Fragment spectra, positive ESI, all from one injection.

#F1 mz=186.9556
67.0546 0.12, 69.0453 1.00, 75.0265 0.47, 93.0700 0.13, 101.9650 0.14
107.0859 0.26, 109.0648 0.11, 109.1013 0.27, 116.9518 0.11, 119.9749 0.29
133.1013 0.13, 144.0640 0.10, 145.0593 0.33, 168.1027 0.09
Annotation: Reads as inorganic or metal-containing ion. A better scan would help confirm this. Elutes at 561 s.

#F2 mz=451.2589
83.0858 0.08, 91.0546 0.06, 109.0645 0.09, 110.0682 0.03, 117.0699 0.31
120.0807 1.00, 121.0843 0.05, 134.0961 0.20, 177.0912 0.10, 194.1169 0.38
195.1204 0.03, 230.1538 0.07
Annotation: Small ions: 134.0961 C9H12N+, 120.0807 C8H10N+, 117.0699 C9H9+, 91.0546 C7H7+, 83.0858 C6H11+. Often a marker: 120.0807 (phenylalanine immonium); isomers are possible. Elutes at 555 s.

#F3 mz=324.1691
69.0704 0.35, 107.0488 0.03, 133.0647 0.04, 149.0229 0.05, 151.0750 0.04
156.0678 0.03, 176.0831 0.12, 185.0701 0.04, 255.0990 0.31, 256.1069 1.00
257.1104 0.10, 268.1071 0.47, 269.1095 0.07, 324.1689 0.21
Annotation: [M+H]+ of C19H21N3O2, probably neoechinulin A, C=CC(C)(C)c1[nH]c2ccccc2c1C=C1NC(=O)C(C)NC1=O. Likely class: Carboxylic acids and derivatives. Elutes at 559 s.
Peak assignments: 324.1689 = C19H22N3O2+ precursor | 268.1071 = C15H14N3O2+ (loss of C4H8) | 256.1069 = C14H14N3O2+ (loss of C5H8) | 255.0990 = C14H13N3O2+• | 176.0831 = C11H12O2+• | 151.0750 = C9H11O2+ | 133.0647 = C9H9O+ | 69.0704 = C5H9+
Chance of each structure for C19H21N3O2 [M+H]+: neoechinulin A, C=CC(C)(C)c1[nH]c2ccccc2c1C=C1NC(=O)C(C)NC1=O (90%) | other (10%)

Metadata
Listed for the study as a whole: Bacteria, Fungi
Instrument: Q Exactive Plus
This injection: material: building material coupon swab; setting: high humidity chamber (94% relative humidity)
Study: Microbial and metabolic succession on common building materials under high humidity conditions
